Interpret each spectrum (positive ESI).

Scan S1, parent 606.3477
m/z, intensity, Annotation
59.0494, 15, C3H7O+
81.0698, 18, C6H9+
83.0854, 16, C6H11+
93.0698, 20, C7H9+
95.0856, 16, C7H11+
97.0648, 25, C6H9O+
97.1011, 35, C7H13+
107.0854, 22, C8H11+
111.0803, 19, C7H11O+
125.0960, 77, 
139.0752, 66, C8H11O2+
167.0702, 40, C9H11O3+
189.1120, 75, C9H17O4+
227.1275, 100, C12H19O4+
245.1375, 34, C12H21O5+
369.2271, 25, C20H33O6+
383.2054, 20, C20H31O7+
387.2382, 27, C20H35O7+
401.2170, 15, C20H33O8+
415.2327, 46, C21H35O8+ (loss of C8H17NO4)
553.2992, 25, C29H45O10+ (loss of 2 H2O + NH3)
571.3102, 19, C29H47O11+ (loss of H2O + NH3)
Call: Tentative composition C29H52NO12+. Observed at 314 s.

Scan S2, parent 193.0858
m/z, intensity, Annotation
81.0697, 8, C6H9+ (loss of C5H4O3)
83.0490, 8, C5H7O+ (loss of C6H6O2)
93.0698, 9, C7H9+ (loss of C4H4O3)
95.0854, 17, C7H11+ (loss of C4H2O3)
105.0698, 30, C8H9+ (loss of C3H4O3)
107.0854, 17, C8H11+ (loss of C3H2O3)
109.1011, 30, C8H13+ (loss of C3O3)
119.0854, 31, C9H11+ (loss of C2H2O3)
121.1010, 14, 
123.0803, 14, C8H11O+ (loss of C3H2O2)
133.0647, 40, C9H9O+ (loss of C2H4O2)
133.1010, 28, 
135.0804, 12, C9H11O+ (loss of C2H2O2)
135.1166, 73, 
137.0959, 14, C9H13O+ (loss of C2O2)
147.1167, 9, 
149.1323, 9, 
151.1116, 9, 
161.0595, 66, C10H9O2+ (loss of CH4O)
175.1119, 8, 
175.1479, 35, 
193.0858, 100, C11H13O3+ (precursor)
Call: The ion is C11H13O3+. Estimated probability 1.00. Observed at 209 s.

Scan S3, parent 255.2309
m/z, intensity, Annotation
55.0545, 11, C4H7+
57.0702, 17, C4H9+ (loss of C12H22O2)
67.0543, 12, C5H7+ (loss of C11H24O2)
69.0699, 19, C5H9+ (loss of C11H22O2)
71.0855, 19, C5H11+ (loss of C11H20O2)
81.0698, 24, C6H9+ (loss of C10H22O2)
83.0490, 12, C5H7O+ (loss of C11H24O)
83.0854, 23, C6H11+ (loss of C10H20O2)
85.0282, 12, C4H5O2+ (loss of C12H26)
93.0698, 14, C7H9+ (loss of C9H22O2)
95.0854, 23, C7H11+ (loss of C9H20O2)
97.1012, 17, C7H13+ (loss of C9H18O2)
99.0440, 12, C5H7O2+ (loss of C11H24)
105.0335, 16, 
107.0853, 16, C8H11+ (loss of C8H20O2)
109.1012, 13, C8H13+ (loss of C8H18O2)
111.0439, 100, 
121.1010, 15, 
135.1165, 15, C10H15+ (loss of C6H16O2)
149.1321, 11, 
219.2104, 15, C16H27+ (loss of 2 H2O)
237.1851, 13, 
Call: The ion is C16H31O2+. Estimated probability 1.00. Observed at 401 s.

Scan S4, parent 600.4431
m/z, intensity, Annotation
57.0702, 24, C4H9+
67.0545, 21, C5H7+
69.0699, 27, C5H9+
71.0857, 21, C5H11+
81.0698, 33, C6H9+
83.0854, 20, C6H11+
85.1011, 18, C6H13+
93.0698, 22, C7H9+
95.0490, 100, C6H7O+
95.0854, 37, C7H11+
99.0441, 38, C5H7O2+
107.0853, 24, C8H11+
109.0648, 22, C7H9O+
109.1009, 30, C8H13+
121.1010, 24, 
149.0961, 18, C10H13O+
153.0903, 19, C9H13O2+
165.0907, 22, C10H13O2+
183.1013, 27, C10H15O3+
291.1588, 32, C17H23O4+
309.1705, 20, 
439.3553, 31, C30H47O2+ (loss of C3H15NO6)
Call: Ion C33H62NO8+, likely [M+NH4]+ of C33H58O8; structure open. Estimated probability 0.74. Observed at 527 s.

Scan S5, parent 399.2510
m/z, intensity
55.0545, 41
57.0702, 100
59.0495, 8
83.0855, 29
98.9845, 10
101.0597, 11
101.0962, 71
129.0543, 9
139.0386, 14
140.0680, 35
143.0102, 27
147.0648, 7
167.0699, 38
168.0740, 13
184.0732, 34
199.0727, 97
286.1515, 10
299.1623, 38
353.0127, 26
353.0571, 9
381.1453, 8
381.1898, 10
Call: Fragments with one fitting formula: 139.0386 C7H7O3+, 129.0543 C6H9O3+, 101.0962 C6H13O+, 101.0597 C5H9O2+, 83.0855 C6H11+, 59.0495 C3H7O+, 57.0702 C4H9+, 55.0545 C4H7+. Ranked ion formulas (unconfirmed): C18H40O7P+, score 0.22. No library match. Observed at 79 s.

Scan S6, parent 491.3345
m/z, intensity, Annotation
57.0701, 36, C4H9+
69.0699, 6, C5H9+
81.0698, 8, C6H9+
83.0490, 7, C5H7O+
85.0647, 29, C5H9O+
93.0695, 4, C7H9+
95.0855, 11, C7H11+
107.0853, 6, C8H11+
109.1011, 9, C8H13+
111.0802, 5, C7H11O+
143.0703, 9, C7H11O3+
149.0959, 8, C10H13O+
193.1220, 5, C12H17O2+
199.0966, 6, C10H15O4+
291.1945, 4, C18H27O3+
313.2734, 6, C19H37O3+ (loss of C8H11NaO3)
371.2424, 43, C20H35O6+ (loss of C7H13Na)
372.2455, 13, 
379.1657, 5, 
435.2298, 5, 
455.3376, 10, C26H47O6+ (loss of CHNa)
491.3329, 100, C27H48NaO6+ (precursor)
Call: Tentative composition C27H48NaO6+. This ion alone may not settle the call. Estimated probability 0.69. Observed at 498 s.

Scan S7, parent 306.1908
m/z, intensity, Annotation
69.0333, 7, C4H5O+
85.0285, 8, C4H5O2+
95.0490, 8, C6H7O+
95.0853, 7, C7H11+
99.0439, 21, C5H7O2+
107.0853, 8, C8H11+ (loss of C6H17NO6)
109.0646, 16, C7H9O+ (loss of C7H19NO5)
111.0804, 8, C7H11O+ (loss of C7H17NO5)
113.0596, 100, C6H9O2+ (loss of C8H19NO4)
114.0629, 62, 
121.1012, 7, 
123.0438, 22, C7H7O2+ (loss of C7H21NO4)
127.0386, 34, C6H7O3+ (loss of C8H21NO3)
139.0385, 14, C7H7O3+ (loss of C7H21NO3)
149.0955, 8, C10H13O+ (loss of C4H15NO5)
155.0339, 21, C7H7O4+ (loss of C7H21NO2)
163.0386, 10, C9H7O3+ (loss of C5H21NO3)
165.0908, 16, C10H13O2+ (loss of C4H15NO4)
207.1388, 7, 
225.1110, 21, C12H17O4+ (loss of C2H11NO2)
253.1074, 10, 
306.1930, 9, C14H28NO6+ (precursor)
Call: Tentative composition C14H28NO6+. Estimated probability 0.61. Observed at 38 s.

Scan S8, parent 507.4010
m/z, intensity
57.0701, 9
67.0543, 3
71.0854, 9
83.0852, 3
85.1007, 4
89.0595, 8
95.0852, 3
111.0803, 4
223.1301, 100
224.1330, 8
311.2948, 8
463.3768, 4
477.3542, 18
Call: Fragments with one fitting formula: 89.0595 C4H9O2+, 71.0854 C5H11+, 57.0701 C4H9+. Ranked ion formulas (unconfirmed): C29H56NaO5+, score 0.08. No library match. Observed at 564 s.

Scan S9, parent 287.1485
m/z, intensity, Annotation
58.0653, 5, 
59.0605, 3, 
69.0336, 5, C4H5O+
113.0596, 100, C6H9O2+ (loss of C8H14O4)
114.0630, 4, 
177.0675, 3, 
287.1462, 20, C14H23O6+ (precursor)
Call: [M+H]+ of C14H22O6; a weak lead is C=C(C)C(=O)OCCOCCOCCOC(=O)C(=C)C or something close to it. Estimated probability 0.52. Observed at 720 s.
Ranked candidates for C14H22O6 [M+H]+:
  C=C(C)C(=O)OCCOCCOCCOC(=O)C(=C)C 0.40
  none of these 0.60

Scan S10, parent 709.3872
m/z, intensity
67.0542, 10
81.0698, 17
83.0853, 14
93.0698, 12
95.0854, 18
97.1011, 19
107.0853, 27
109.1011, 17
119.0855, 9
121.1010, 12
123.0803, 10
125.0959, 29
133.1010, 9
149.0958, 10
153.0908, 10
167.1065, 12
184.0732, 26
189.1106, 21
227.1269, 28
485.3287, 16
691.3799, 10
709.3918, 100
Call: Fragments with one fitting formula: 149.0958 C10H13O+, 133.1010 C10H13+, 123.0803 C8H11O+, 119.0855 C9H11+, 109.1011 C8H13+, 107.0853 C8H11+, 97.1011 C7H13+, 95.0854 C7H11+, 93.0698 C7H9+, 83.0853 C6H11+, 81.0698 C6H9+, 67.0542 C5H7+. Ranked ion formulas (unconfirmed): C36H57N2O12+, score 0.13. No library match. Observed at 392 s.

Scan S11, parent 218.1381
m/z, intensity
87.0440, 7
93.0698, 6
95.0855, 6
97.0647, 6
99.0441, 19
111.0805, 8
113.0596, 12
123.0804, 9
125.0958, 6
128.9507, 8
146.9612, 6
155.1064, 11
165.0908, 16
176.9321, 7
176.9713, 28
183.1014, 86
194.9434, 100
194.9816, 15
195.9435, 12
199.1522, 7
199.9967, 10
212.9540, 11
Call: Ion C10H20NO4+, likely [M+NH4]+ of C10H16O4; structure open. Observed at 106 s.

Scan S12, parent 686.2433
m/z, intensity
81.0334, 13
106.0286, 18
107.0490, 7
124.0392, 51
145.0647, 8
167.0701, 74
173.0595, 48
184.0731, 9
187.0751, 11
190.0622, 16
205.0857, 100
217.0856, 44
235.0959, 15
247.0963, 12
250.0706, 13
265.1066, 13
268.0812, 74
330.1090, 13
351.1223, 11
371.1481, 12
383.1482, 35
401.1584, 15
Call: Ranked ion formulas (unconfirmed): C34H40NO14+, score 0.54. If C34H40NO14+: assigned ions: 401.1584 C22H25O7+, 383.1482 C22H23O6+, 371.1481 C21H23O6+, 351.1223 C21H19O5+, 268.0812 C12H14NO6+, 265.1066 C14H17O5+, 250.0706 C12H12NO5+, 247.0963 C14H15O4+, 235.0959 C13H15O4+, 217.0856 C13H13O3+, 205.0857 C12H13O3+, 187.0751 C12H11O2+, 173.0595 C11H9O2+, 167.0701 C9H11O3+, 145.0647 C10H9O+, 107.0490 C7H7O+, 81.0334 C5H5O+. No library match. Observed at 231 s.

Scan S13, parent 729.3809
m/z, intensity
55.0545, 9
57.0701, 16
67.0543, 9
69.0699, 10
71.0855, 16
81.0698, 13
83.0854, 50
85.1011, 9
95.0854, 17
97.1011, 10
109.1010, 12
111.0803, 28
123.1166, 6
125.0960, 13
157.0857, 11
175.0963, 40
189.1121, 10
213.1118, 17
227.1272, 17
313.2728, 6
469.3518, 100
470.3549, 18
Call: Fragments with one fitting formula: 157.0857 C8H13O3+, 123.1166 C9H15+, 111.0803 C7H11O+, 109.1010 C8H13+, 97.1011 C7H13+, 95.0854 C7H11+, 85.1011 C6H13+, 83.0854 C6H11+, 81.0698 C6H9+, 71.0855 C5H11+, 69.0699 C5H9+, 67.0543 C5H7+, 57.0701 C4H9+, 55.0545 C4H7+. Ranked ion formulas (unconfirmed): C38H58NaO12+, score 0.18; C40H57O12+, score 0.15. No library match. Observed at 404 s.

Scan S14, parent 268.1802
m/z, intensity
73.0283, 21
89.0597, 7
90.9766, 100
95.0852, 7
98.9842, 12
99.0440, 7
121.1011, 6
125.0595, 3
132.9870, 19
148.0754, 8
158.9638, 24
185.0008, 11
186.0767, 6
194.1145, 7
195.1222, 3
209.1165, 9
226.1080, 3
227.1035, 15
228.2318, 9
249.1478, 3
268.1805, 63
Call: Fragments with one fitting formula: 95.0852 C7H11+, 89.0597 C4H9O2+. No confident formula. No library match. Observed at 705 s.

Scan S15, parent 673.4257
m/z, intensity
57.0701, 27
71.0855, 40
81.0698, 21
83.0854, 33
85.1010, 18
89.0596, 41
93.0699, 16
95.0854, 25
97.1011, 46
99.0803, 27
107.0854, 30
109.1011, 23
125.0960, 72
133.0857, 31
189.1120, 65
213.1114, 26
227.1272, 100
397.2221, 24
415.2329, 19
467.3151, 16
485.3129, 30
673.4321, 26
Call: Fragments with one fitting formula: 133.0857 C6H13O3+, 109.1011 C8H13+, 107.0854 C8H11+, 99.0803 C6H11O+, 97.1011 C7H13+, 95.0854 C7H11+, 93.0699 C7H9+, 89.0596 C4H9O2+, 85.1010 C6H13+, 83.0854 C6H11+, 81.0698 C6H9+, 71.0855 C5H11+, 57.0701 C4H9+. Commonly read as 133.0857 (polyethylene glycol unit), 89.0596 (polyethylene glycol unit), though other structures fit. No confident formula. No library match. Observed at 442 s.

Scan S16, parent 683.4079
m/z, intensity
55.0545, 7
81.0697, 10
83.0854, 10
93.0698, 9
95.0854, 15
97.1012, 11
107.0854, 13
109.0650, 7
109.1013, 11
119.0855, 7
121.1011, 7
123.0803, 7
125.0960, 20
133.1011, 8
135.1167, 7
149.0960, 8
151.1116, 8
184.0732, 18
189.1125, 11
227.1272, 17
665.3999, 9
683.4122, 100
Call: Ranked ion formulas (unconfirmed): C47H55O4+, score 0.67. The first would be C47H54O4 as [M+H]+. If C47H55O4+: fragments: 665.3999 C47H53O3+, 227.1272 C12H19O4+, 189.1125 C9H17O4+, 151.1116 C10H15O+, 149.0960 C10H13O+, 135.1167 C10H15+, 133.1011 C10H13+, 123.0803 C8H11O+, 119.0855 C9H11+, 109.1013 C8H13+, 109.0650 C7H9O+, 107.0854 C8H11+, 97.1012 C7H13+, 95.0854 C7H11+, 93.0698 C7H9+, 83.0854 C6H11+, 81.0697 C6H9+, 55.0545 C4H7+. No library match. Observed at 393 s.

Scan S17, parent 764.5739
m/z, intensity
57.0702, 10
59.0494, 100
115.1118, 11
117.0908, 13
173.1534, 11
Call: Fragments with one fitting formula: 173.1534 C10H21O2+, 117.0908 C6H13O2+, 115.1118 C7H15O+, 59.0494 C3H7O+, 57.0702 C4H9+. No confident formula. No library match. Observed at 647 s.

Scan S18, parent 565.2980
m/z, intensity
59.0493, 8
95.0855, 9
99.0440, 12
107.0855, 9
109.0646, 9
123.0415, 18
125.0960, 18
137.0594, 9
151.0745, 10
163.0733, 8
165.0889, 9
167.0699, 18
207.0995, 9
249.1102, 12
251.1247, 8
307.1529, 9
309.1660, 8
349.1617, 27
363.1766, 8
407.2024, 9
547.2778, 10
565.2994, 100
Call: Fragments with one fitting formula: 109.0646 C7H9O+, 107.0855 C8H11+, 99.0440 C5H7O2+, 95.0855 C7H11+, 59.0493 C3H7O+. Ranked ion formulas (unconfirmed): C28H46NaO10+, score 0.34. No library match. Observed at 294 s.

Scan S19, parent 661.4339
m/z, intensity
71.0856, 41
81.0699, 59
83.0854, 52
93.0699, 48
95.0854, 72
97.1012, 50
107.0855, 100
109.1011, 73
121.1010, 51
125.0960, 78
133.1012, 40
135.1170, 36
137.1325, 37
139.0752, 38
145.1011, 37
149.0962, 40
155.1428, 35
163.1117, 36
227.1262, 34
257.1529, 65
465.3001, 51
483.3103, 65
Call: Fragments with one fitting formula: 163.1117 C11H15O+, 155.1428 C10H19O+, 149.0962 C10H13O+, 145.1011 C11H13+, 137.1325 C10H17+, 135.1170 C10H15+, 133.1012 C10H13+, 109.1011 C8H13+, 107.0855 C8H11+, 97.1012 C7H13+, 95.0854 C7H11+, 93.0699 C7H9+, 83.0854 C6H11+, 81.0699 C6H9+, 71.0856 C5H11+. No confident formula. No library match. Observed at 392 s.

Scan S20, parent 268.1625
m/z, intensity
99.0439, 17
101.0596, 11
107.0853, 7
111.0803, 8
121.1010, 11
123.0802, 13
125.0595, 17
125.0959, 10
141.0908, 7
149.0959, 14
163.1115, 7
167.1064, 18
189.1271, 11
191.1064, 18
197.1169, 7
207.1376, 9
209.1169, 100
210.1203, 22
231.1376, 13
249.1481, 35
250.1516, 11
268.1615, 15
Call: Tentative composition C15H23O4+. What was isolated is the M+1 isotope of that ion. Estimated probability 0.88. Observed at 208 s.

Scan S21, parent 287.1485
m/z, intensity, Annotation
57.0701, 35, C4H9+
69.0335, 6, C4H5O+
83.0490, 29, C5H7O+
85.0647, 36, C5H9O+
113.0595, 100, C6H9O2+ (loss of C8H14O4)
114.0629, 4, 
155.1063, 6, C9H15O2+ (loss of C5H8O4)
Call: Tentatively C=C(C)C(=O)OCCOCCOCCOC(=O)C(=C)C (C14H22O6, [M+H]+). Estimated probability 0.65. Observed at 499 s.
Ranked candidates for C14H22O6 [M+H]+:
  C=C(C)C(=O)OCCOCCOCCOC(=O)C(=C)C 0.65
  none of these 0.35

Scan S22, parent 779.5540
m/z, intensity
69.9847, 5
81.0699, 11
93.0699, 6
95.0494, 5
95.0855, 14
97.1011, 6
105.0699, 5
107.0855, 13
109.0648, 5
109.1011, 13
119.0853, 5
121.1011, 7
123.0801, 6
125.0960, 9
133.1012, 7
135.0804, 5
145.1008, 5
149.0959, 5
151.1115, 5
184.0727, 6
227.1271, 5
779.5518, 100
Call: Fragments with one fitting formula: 151.1115 C10H15O+, 149.0959 C10H13O+, 145.1008 C11H13+, 135.0804 C9H11O+, 133.1012 C10H13+, 123.0801 C8H11O+, 119.0853 C9H11+, 109.1011 C8H13+, 109.0648 C7H9O+, 107.0855 C8H11+, 105.0699 C8H9+, 97.1011 C7H13+, 95.0855 C7H11+, 95.0494 C6H7O+, 93.0699 C7H9+, 81.0699 C6H9+. No confident formula. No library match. Observed at 497 s.

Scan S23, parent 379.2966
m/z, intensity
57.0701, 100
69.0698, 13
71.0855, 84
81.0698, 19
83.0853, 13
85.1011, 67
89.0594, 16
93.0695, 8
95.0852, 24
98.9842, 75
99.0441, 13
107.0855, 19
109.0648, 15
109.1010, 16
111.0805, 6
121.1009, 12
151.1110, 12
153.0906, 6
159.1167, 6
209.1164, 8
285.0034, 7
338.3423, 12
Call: Fragments with one fitting formula: 159.1167 C12H15+, 111.0805 C7H11O+, 109.1010 C8H13+, 109.0648 C7H9O+, 107.0855 C8H11+, 99.0441 C5H7O2+, 95.0852 C7H11+, 93.0695 C7H9+, 89.0594 C4H9O2+, 85.1011 C6H13+, 83.0853 C6H11+, 81.0698 C6H9+, 71.0855 C5H11+, 69.0698 C5H9+, 57.0701 C4H9+. Commonly read as 89.0594 (polyethylene glycol unit), though other structures fit. Ranked ion formulas (unconfirmed): C20H44O4P+, score 0.13. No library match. Observed at 495 s.

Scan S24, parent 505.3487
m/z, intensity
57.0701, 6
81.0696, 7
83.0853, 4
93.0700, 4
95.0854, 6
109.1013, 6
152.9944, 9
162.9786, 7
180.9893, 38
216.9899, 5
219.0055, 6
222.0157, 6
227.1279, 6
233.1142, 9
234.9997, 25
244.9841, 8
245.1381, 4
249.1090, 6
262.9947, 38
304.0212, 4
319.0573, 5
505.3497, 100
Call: Fragments with one fitting formula: 109.1013 C8H13+, 95.0854 C7H11+, 93.0700 C7H9+, 83.0853 C6H11+, 81.0696 C6H9+, 57.0701 C4H9+. Ranked ion formulas (unconfirmed): C28H50NaO6+, score 0.11. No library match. Observed at 498 s.

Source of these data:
Source given for the study: built environment
Instrument: Q Exactive
Preparation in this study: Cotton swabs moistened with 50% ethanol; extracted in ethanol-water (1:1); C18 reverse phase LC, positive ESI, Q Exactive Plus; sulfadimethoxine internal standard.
Method: C18 positive ESI Q Exactive Plus
Extract: 50% ethanol
Setting: office building
Surface location: buildingMap
Material: metal surface swab
Title: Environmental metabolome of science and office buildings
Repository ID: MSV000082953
